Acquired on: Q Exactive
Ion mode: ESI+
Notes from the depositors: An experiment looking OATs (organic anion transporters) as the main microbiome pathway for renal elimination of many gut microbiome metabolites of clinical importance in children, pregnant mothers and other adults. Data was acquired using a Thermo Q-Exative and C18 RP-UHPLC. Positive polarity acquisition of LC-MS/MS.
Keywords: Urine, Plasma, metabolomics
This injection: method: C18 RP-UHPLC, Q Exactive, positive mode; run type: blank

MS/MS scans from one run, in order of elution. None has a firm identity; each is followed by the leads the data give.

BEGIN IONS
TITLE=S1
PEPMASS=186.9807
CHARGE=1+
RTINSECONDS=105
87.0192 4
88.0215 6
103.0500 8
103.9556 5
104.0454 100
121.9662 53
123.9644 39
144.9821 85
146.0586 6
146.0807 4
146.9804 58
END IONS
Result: Reads as inorganic or metal-containing ion. Confidence 0.80.

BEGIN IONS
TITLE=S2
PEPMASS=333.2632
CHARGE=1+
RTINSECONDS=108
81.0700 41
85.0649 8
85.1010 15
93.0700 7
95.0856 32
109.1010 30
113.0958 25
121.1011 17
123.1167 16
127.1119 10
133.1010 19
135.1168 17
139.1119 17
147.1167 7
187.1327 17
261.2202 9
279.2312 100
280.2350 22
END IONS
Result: Ion C18H37O5+, likely [M+H]+ of C18H36O5; structure open. Confidence 0.98.
Fragment ions: 81.0700 C6H9+; 85.0649 C5H9O+; 85.1010 C6H13+; 93.0700 C7H9+; 95.0856 C7H11+; 109.1010 C8H13+; 113.0958 C7H13O+; 121.1011 C9H13+; 123.1167 C9H15+; 127.1119 C8H15O+; 133.1010 C10H13+; 135.1168 C10H15+; 139.1119 C9H15O+; 147.1167 C11H15+; 187.1327 C10H19O3+; 261.2202 C18H29O+ loss of H8O4; 279.2312 C18H31O2+ loss of 3 H2O
Structure candidates for C18H36O5 [M+H]+, most likely first: 9,11,12-trihydroxyoctadecanoic acid, CCCCCCC(O)C(O)CC(O)CCCCCCCC(=O)O: 0.09; 10,11,12-trihydroxyoctadecanoic acid, CCCCCCC(O)C(O)C(O)CCCCCCCCC(=O)O: 0.06; 9,10,12-trihydroxyoctadecanoic acid, CCCCCCC(O)CC(O)C(O)CCCCCCCC(=O)O: 0.05; not listed: 0.80

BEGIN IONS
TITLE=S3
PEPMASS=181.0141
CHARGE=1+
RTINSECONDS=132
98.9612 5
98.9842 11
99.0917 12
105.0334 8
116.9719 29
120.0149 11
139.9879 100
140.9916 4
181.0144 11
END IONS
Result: Reads as nickel adduct ion (NiC6H9N3+). Confidence 0.50.

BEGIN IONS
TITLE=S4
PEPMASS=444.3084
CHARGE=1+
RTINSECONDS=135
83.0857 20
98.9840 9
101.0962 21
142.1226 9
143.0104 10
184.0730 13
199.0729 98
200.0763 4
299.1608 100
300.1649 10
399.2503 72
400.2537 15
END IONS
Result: Ion C20H47NO7P+, likely [M+NH4]+ of C20H43O7P; structure open. Confidence 0.84.
Fragment ions: 83.0857 C6H11+; 98.9840 H4O4P+; 101.0962 C6H13O+; 143.0104 C2H8O5P+; 184.0730 C5H15NO4P+; 199.0729 C6H16O5P+; 299.1608 C12H28O6P+; 399.2503 C18H40O7P+ loss of C2H7N
Structure candidates for C20H43O7P [M+NH4]+, most likely first: CCCCCCOCCOP(=O)(OCCOCCCC)OCCOCCCC (in silico): 0.10; not listed: 0.90

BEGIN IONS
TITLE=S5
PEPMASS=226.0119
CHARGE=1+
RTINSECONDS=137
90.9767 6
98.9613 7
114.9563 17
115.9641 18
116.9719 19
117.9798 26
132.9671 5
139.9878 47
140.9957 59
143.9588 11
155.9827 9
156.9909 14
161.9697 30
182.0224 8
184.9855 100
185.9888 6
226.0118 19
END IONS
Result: Reads as inorganic or metal-containing ion. Confidence 0.80.

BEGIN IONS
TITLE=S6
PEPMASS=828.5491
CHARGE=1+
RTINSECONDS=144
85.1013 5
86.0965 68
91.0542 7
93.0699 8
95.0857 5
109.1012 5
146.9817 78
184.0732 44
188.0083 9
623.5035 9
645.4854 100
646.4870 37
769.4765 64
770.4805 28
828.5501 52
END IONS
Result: Ion C46H80NNaO8P+, likely [M+Na]+ of C46H80NO8P; structure open. Confidence 0.82.
Fragment ions: 85.1013 C6H13+; 86.0965 C5H12N+; 91.0542 C7H7+; 93.0699 C7H9+; 95.0857 C7H11+; 109.1012 C8H13+; 146.9817 C2H5NaO4P+; 188.0083 C4H8NNaO4P+; 769.4765 C43H71NaO8P+ loss of C3H9N; 828.5501 C46H80NNaO8P+ (precursor)

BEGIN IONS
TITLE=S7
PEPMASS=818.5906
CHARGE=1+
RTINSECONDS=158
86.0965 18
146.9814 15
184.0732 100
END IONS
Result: A weak lead: PC 36:2;O2, C44H84NO10P, [M+H]+. Confidence 0.61.
Fragment ions: 86.0965 C5H12N+; 184.0732 C5H15NO4P+

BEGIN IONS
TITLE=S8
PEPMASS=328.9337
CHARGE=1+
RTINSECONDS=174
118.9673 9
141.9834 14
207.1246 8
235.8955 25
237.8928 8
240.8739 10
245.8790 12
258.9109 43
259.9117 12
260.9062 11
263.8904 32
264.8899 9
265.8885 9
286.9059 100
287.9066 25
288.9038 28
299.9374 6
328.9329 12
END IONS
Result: Reads as inorganic or metal-containing ion. Confidence 0.80.

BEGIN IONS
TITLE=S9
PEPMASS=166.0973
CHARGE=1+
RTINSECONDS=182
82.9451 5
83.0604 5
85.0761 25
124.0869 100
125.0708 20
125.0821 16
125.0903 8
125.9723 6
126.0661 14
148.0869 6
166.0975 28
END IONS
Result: Ion C8H12N3O+, likely [M+H]+ of C8H11N3O; structure open. Confidence 0.86.
Fragment ions: 83.0604 C4H7N2+ loss of C4H5NO; 85.0761 C4H9N2+ loss of C4H3NO; 124.0869 C6H10N3+ loss of C2H2O; 125.0708 C6H9N2O+ loss of C2H3N; 126.0661 C5H8N3O+ loss of C3H4; 148.0869 C8H10N3+ loss of H2O; 166.0975 C8H12N3O+ (precursor)
Structure candidates for C8H11N3O [M+H]+, most likely first: N-(2,5-dimethylpyrimidin-4-yl)acetamide, CC(=O)Nc1nc(C)ncc1C (in silico): 0.09; CC(=O)Nc1cnc(C)nc1C (in silico): 0.04; CC(=O)Nc1nc(C)cnc1C (in silico): 0.04; not listed: 0.83

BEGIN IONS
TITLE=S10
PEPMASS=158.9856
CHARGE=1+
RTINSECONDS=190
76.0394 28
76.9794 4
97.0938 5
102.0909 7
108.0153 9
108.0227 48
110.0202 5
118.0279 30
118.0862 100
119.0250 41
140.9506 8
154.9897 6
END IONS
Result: No formula scored well. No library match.

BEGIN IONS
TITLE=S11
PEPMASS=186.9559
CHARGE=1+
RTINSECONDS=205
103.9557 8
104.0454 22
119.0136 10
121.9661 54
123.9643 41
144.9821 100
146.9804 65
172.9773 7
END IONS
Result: Reads as inorganic or metal-containing ion. Confidence 0.80.

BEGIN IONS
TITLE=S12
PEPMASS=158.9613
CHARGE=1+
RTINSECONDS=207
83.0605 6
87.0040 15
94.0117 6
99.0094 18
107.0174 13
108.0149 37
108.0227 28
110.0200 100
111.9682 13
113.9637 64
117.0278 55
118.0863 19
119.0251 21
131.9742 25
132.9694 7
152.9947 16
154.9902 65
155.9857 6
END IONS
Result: No formula scored well. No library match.

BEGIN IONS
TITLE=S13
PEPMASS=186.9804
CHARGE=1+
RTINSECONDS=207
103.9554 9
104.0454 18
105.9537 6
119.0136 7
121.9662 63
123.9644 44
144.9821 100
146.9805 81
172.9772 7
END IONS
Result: Reads as inorganic or metal-containing ion. Confidence 0.80.

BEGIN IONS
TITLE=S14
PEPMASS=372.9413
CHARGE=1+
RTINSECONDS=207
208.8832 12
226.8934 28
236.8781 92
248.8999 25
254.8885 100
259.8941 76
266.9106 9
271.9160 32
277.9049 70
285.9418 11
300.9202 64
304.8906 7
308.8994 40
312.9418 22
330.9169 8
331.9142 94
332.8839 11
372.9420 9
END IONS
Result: Reads as inorganic or metal-containing ion. Confidence 0.80.

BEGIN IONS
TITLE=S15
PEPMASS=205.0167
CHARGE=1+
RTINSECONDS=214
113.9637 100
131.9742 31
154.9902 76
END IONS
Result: Reads as iron adduct ion (FeC7H9N4+). Confidence 0.87.
